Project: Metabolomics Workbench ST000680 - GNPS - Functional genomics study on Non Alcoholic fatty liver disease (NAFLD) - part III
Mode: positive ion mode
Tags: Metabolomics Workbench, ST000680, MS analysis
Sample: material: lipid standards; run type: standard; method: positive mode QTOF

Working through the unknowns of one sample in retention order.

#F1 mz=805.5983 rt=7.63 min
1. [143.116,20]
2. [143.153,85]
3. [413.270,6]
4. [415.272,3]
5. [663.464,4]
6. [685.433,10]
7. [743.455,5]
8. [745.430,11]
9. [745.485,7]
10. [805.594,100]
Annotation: Best ion formula, uncertain: C46H86KO8+. This ion alone may not settle the call. Much of the strong signal is not assigned to this ion.

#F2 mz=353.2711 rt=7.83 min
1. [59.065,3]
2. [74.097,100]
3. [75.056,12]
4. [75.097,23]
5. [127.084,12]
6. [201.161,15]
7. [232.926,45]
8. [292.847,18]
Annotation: By mass alone: 75.056 C2H7N2O+, 74.097 C4H12N+.

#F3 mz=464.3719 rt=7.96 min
1. [74.098,64] = C4H12N+
2. [102.128,3] = C6H16N+
3. [447.350,23] = C28H47O4+ (loss of NH3)
4. [464.369,100] = C28H50NO4+ (precursor)
Annotation: Best ion formula, uncertain: C28H50NO4+. Class: Steroids and steroid derivatives. A better scan would help confirm this. Estimated probability 0.75.

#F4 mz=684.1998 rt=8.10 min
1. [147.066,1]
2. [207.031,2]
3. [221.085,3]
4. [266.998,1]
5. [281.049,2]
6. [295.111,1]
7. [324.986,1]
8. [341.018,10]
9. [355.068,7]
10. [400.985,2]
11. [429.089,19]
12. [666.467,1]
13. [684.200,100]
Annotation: Reads as siloxane background ion. Estimated probability 0.95.

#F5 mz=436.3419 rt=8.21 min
1. [71.089,4]
2. [88.118,9]
3. [113.136,6]
4. [149.022,61] = C8H5O3+
5. [167.032,14] = C8H7O4+
6. [217.061,3]
7. [235.065,3]
8. [261.135,5]
9. [271.958,9]
10. [271.975,4]
11. [279.169,22]
12. [354.372,2]
13. [377.136,42]
14. [391.282,94] = C24H39O4+ (loss of C2H7N)
15. [419.304,35]
16. [436.341,100] = C26H46NO4+ (precursor)
Annotation: Likely formula C26H42O4 ([M+NH4]+, ion C26H46NO4+). Class: Benzene and substituted derivatives. A better scan would help confirm this. Estimated probability 0.83.

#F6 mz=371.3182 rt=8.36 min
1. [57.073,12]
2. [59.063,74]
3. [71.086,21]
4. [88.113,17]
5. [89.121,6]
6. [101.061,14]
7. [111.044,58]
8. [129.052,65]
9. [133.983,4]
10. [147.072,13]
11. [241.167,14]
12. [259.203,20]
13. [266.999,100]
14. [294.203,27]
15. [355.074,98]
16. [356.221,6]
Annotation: By mass alone: 88.113 C5H14N+, 71.086 C5H11+.

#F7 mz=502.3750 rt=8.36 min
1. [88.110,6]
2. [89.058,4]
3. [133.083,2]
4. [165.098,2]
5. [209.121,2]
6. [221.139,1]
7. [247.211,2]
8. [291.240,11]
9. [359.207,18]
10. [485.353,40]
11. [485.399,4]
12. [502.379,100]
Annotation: Ion formula C27H52NO7+; adduct and structure open.

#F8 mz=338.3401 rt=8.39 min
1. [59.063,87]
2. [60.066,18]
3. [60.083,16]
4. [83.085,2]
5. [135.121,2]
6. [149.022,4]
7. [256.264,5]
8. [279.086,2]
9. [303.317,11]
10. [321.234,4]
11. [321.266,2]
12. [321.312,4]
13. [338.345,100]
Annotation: Best ion formula, uncertain: C22H44NO+. The call may need more than this one scan.

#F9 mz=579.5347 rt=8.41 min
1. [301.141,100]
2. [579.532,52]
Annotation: Best ion formula, uncertain: C37H71O4+. This ion alone may not settle the call.

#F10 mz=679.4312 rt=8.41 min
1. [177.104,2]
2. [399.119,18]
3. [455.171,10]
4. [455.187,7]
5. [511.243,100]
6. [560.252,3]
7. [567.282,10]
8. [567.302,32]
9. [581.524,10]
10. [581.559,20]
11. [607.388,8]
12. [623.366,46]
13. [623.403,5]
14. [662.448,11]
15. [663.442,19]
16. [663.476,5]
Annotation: Candidate ion formulas, none certain: C38H64O8P+ (64% of fragment height). Mass differences fit C4H8 to 623.366.

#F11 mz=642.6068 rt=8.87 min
1. [341.305,28] = C21H41O3+
2. [607.565,100] = C39H75O4+ (loss of H2O + NH3)
3. [625.578,4]
4. [642.604,25] = C39H80NO5+ (precursor)
Annotation: Best ion formula, uncertain: C39H80NO5+.

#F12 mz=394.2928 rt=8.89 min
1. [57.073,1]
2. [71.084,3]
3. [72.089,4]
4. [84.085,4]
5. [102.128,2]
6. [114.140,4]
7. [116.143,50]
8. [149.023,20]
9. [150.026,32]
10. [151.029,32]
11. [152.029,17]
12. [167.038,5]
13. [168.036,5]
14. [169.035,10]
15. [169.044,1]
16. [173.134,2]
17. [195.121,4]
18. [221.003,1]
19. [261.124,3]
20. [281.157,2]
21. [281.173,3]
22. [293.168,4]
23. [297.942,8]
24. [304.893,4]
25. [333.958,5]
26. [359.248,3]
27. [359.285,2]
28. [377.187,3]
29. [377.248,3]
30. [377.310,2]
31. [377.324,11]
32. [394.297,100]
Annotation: By mass alone: 116.143 C7H18N+, 71.084 C5H11+.

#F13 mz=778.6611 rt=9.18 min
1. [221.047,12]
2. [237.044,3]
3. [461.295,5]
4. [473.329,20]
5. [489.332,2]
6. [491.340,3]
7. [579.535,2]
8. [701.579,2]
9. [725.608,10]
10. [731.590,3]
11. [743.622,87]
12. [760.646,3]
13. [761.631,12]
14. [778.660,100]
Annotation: Mass differences fit NH3 to 761.631, H2O + NH3 to 743.622.

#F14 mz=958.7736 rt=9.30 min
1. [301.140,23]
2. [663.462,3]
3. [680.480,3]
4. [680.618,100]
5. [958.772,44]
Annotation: Best ion formula, uncertain: C56H105NNaO9+. This ion alone may not settle the call. Estimated probability 0.50.

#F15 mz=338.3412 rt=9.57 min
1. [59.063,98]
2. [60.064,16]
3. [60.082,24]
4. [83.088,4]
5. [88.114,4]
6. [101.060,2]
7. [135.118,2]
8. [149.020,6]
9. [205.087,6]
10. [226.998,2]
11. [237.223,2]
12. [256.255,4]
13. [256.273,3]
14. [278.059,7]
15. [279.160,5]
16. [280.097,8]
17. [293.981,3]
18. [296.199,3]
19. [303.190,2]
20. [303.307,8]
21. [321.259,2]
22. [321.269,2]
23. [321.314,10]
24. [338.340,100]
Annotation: Best ion formula, uncertain: C22H44NO+. The call may need more than this one scan.
